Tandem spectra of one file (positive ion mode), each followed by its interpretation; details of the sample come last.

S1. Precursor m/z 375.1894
216.1000:79[C8H14N3O4+ (loss of C7H13NO3)] 209.0597:54 199.0740:78[C8H11N2O4+ (loss of C7H16N2O3)] 181.0639:89 171.0797:54 157.0652:88[C11H9O+] 136.0437:74 132.1062:60 102.0596:100 84.0498:56
ID: Likely formula C15H26N4O7 ([M+H]+, ion C15H27N4O7+). Retention time: 1.9 min.
Candidates for C15H26N4O7 [M+H]+, with the chance of each: 0.13 Asn-Glu-Leu, CC(C)CC(NC(=O)C(CCC(=O)O)NC(=O)C(N)CC(N)=O)C(=O)O; 0.09 Asn-Glu-Ile, CCC(C)C(NC(=O)C(CCC(=O)O)NC(=O)C(N)CC(N)=O)C(=O)O; 0.78 not listed

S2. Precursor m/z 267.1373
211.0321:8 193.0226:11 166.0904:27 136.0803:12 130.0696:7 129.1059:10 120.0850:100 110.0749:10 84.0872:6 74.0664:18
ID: Best ion formula, uncertain: C13H19N2O4+. A better scan would help confirm this. Some main peaks are unassigned, so the spectrum may be mixed. Retention time: 1.9 min.

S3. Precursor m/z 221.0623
221.0613:19[C9H15Cl2N2+ (precursor)] 187.0939:6 186.0936:100 185.0852:91[C9H14ClN2+ (loss of HCl)] 170.0747:6[C9H13ClN+ (loss of H2ClN)] 169.0672:9 159.0842:8 108.0727:71 107.0647:19 84.0871:6
ID: Best ion formula, uncertain: C9H15Cl2N2+. A better scan would help confirm this. Retention time: 1.9 min.

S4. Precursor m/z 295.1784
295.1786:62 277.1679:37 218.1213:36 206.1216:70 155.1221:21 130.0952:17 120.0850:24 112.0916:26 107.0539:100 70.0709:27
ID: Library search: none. No confident formula. Mass differences fit H2O to 277.1679. Retention time: 2.0 min.

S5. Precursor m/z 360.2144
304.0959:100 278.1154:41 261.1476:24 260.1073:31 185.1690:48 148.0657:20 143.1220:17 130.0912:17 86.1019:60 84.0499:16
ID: The ion is C16H30N3O6+. A better scan would help confirm this. Some main peaks are unassigned, so the spectrum may be mixed. Retention time: 2.1 min.

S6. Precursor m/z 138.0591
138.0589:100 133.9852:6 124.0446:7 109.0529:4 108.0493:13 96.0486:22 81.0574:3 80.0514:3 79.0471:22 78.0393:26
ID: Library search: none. No confident formula. Mass differences fit CH2O to 108.0493, C2H2O to 96.0486. Retention time: 2.2 min.

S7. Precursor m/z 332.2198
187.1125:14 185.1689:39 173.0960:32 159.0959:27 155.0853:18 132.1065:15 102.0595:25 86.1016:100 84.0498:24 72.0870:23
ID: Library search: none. No confident formula. Retention time: 2.2 min.

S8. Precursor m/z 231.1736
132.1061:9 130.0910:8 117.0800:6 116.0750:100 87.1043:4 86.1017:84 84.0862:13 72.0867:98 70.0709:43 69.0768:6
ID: Best ion formula, uncertain: C11H23N2O3+. A better scan would help confirm this. Some main peaks are unassigned, so the spectrum may be mixed. Retention time: 2.3 min.

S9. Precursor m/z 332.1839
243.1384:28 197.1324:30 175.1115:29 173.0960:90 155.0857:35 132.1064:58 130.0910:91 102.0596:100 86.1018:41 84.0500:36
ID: Likely formula C14H25N3O6 ([M+H]+, ion C14H26N3O6+). Some main peaks are unassigned, so the spectrum may be mixed. Retention time: 2.4 min.

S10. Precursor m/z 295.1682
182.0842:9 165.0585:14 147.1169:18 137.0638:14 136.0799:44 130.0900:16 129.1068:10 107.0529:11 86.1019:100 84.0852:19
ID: Best ion formula, uncertain: C15H23N2O4+. Some main peaks are unassigned, so the spectrum may be mixed. Retention time: 2.4 min.

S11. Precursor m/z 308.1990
308.1994:100[C16H26N3O3+ (precursor)] 266.1890:25[C14H24N3O2+ (loss of C2H2O)] 265.2138:6 264.2102:49[C15H26N3O+ (loss of CO2)] 262.1942:11[C15H24N3O+ (loss of CH2O2)] 222.1995:5 221.1680:28[C13H21N2O+ (loss of C3H5NO2)] 220.1846:8 138.1140:6 137.1116:68
ID: Likely formula C16H25N3O3 ([M+H]+, ion C16H26N3O3+). A better scan would help confirm this. Retention time: 2.4 min.

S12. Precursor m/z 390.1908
243.1377:37 231.1026:57[C14H15O3+ (loss of C2H13N3O5)] 187.0739:60[C7H11N2O4+] 167.0860:40[C13H11+] 159.0807:100[C11H11O+] 141.0702:42[C11H9+] 132.1059:71 102.0600:71 86.1021:62 84.0498:53
ID: Likely formula C16H27N3O8 ([M+H]+, ion C16H28N3O8+). A better scan would help confirm this. Retention time: 2.5 min.
Candidates for C16H27N3O8 [M+H]+, with the chance of each: 0.30 Glu-Glu-Leu, CC(C)CC(NC(=O)C(CCC(=O)O)NC(=O)C(N)CCC(=O)O)C(=O)O; 0.07 Glu-Glu-Ile, CCC(C)C(NC(=O)C(CCC(=O)O)NC(=O)C(N)CCC(=O)O)C(=O)O; 0.63 not listed

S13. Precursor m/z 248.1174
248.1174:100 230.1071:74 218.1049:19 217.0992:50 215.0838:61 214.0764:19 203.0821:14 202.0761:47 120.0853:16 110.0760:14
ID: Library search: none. No confident formula. Mass differences fit H2O to 230.1071, C2H6O to 202.0761. Retention time: 2.5 min.

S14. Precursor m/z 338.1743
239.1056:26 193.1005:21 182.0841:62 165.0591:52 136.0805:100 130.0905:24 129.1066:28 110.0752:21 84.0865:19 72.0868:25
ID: Best ion formula, uncertain: C16H24N3O5+. Some main peaks are unassigned, so the spectrum may be mixed. Retention time: 2.5 min.

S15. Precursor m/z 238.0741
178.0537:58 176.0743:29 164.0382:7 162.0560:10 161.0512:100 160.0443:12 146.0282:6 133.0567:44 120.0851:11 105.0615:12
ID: Best ion formula, uncertain: C11H12NO5+. A better scan would help confirm this. Some main peaks are unassigned, so the spectrum may be mixed. Retention time: 2.6 min.

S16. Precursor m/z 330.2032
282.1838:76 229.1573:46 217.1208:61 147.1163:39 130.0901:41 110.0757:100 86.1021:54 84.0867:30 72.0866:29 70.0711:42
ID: Likely formula C15H27N3O5 ([M+H]+, ion C15H28N3O5+). Some main peaks are unassigned, so the spectrum may be mixed. Retention time: 2.6 min.

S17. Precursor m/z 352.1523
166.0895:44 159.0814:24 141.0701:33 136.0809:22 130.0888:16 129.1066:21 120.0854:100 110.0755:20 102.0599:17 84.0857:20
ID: Likely formula C16H21N3O6 ([M+H]+, ion C16H22N3O6+). Retention time: 2.6 min.

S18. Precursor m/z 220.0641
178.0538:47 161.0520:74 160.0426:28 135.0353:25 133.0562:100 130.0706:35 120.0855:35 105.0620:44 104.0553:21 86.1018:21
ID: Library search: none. Candidate ion formulas, none certain: C8H14NO4S+ 0.65. If right, neutral C8H13NO4S, [M+H]+. Assuming C8H14NO4S+: assigned ions: 178.0538 C6H12NO3S+, 160.0426 C6H10NO2S+, 130.0706 C6H12NS+, 120.0855 C5H14NS+. Mass differences fit C2H2O to 178.0538, C2H4O2 to 160.0426. Retention time: 2.6 min.

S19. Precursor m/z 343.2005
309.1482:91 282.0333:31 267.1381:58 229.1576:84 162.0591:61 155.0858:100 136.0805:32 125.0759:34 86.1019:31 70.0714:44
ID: Best ion formula, uncertain: C15H27N4O5+. A better scan would help confirm this. Some main peaks are unassigned, so the spectrum may be mixed. Retention time: 2.6 min.

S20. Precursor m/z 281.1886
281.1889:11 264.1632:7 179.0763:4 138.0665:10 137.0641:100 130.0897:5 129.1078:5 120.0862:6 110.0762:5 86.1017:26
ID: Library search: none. Candidate ion formulas, none certain: C12H29N2O3S+ 0.15. Retention time: 2.6 min.

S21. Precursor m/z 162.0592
162.0594:43[C6H12NO2S+ (precursor)] 144.0494:63[C6H10NOS+ (loss of H2O)] 134.0647:34[C5H12NOS+ (loss of CO)] 133.0571:8 117.0595:11 116.0543:100[C5H10NS+ (loss of CH2O2)] 107.0541:14[C4H11OS+ (loss of C2HNO)] 106.0701:7[C4H12NS+ (loss of C2O2)] 105.0491:5 89.0439:42[C4H9S+ (loss of C2H3NO2)]
ID: Best ion formula, uncertain: C6H12NO2S+. A better scan would help confirm this. Retention time: 2.7 min.

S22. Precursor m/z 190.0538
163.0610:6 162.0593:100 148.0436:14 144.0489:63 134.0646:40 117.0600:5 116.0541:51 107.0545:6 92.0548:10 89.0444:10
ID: Likely metal adduct ion. Retention time: 2.7 min.

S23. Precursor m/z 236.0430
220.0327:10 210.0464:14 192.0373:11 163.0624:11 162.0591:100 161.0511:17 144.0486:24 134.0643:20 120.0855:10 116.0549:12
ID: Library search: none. Candidate ion formulas, none certain: C8H14NO3S2+ 0.16. Retention time: 2.7 min.

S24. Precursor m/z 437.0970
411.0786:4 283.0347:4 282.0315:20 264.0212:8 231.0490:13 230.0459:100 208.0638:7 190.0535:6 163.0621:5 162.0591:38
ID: Best ion formula, uncertain: C20H18N2NaO8+. Retention time: 2.7 min.

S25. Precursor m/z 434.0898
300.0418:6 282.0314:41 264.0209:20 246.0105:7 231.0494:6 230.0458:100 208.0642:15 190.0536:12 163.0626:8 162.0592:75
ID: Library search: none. Candidate ion formulas, none certain: C18H21NNaO8S+ 0.16. Retention time: 2.7 min.

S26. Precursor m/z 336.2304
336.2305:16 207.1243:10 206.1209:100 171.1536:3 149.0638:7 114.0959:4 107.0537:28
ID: Best ion formula, uncertain: C18H30N3O3+. A better scan would help confirm this. Some main peaks are unassigned, so the spectrum may be mixed. Retention time: 2.7 min.

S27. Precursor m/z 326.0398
326.0402:44[C11H12N5O3S2+ (precursor)] 308.0297:48[C11H10N5O2S2+ (loss of H2O)] 295.0217:45 279.9986:89[C9H6N5O2S2+ (loss of C2H6O)] 264.0058:26 261.0341:74 260.0271:31 246.0477:73 233.0390:100 162.0589:48
ID: Likely Urothion, CSc1c(C(O)CO)sc2nc3nc(N)[nH]c(=O)c3nc12 (C11H11N5O3S2, [M+H]+). Retention time: 2.7 min.
Candidates for C11H11N5O3S2 [M+H]+, with the chance of each: 0.79 Urothion, CSc1c(C(O)CO)sc2nc3nc(N)[nH]c(=O)c3nc12; 0.21 not listed

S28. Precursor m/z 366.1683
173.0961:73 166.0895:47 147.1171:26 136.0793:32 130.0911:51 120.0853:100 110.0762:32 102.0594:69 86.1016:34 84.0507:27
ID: The ion is C17H24N3O6+. Some main peaks are unassigned, so the spectrum may be mixed. Retention time: 2.7 min.

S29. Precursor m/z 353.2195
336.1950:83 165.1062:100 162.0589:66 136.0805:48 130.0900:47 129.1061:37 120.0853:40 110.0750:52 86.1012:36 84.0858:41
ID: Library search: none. No confident formula. Mass differences fit NH3 to 336.1950. Retention time: 2.8 min.

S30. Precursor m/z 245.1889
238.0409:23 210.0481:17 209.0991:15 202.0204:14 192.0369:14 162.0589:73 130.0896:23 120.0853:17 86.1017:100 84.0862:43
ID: Best ion formula, uncertain: C12H25N2O3+. A better scan would help confirm this. Some main peaks are unassigned, so the spectrum may be mixed. Retention time: 2.8 min.

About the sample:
Source: Mus musculus
Mass spectrometer: impact
Preparation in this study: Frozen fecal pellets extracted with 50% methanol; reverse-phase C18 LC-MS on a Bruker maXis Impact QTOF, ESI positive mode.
Method: LC-MS C18 positive ESI, maXis Impact
Latitude and longitude as deposited: 32.84 N, 117.26 W
Material: feces
Extract: 50% methanol
Treatment: uninfected control
Time: day 90 post-infection
Infection phase: post
Health: healthy
MassIVE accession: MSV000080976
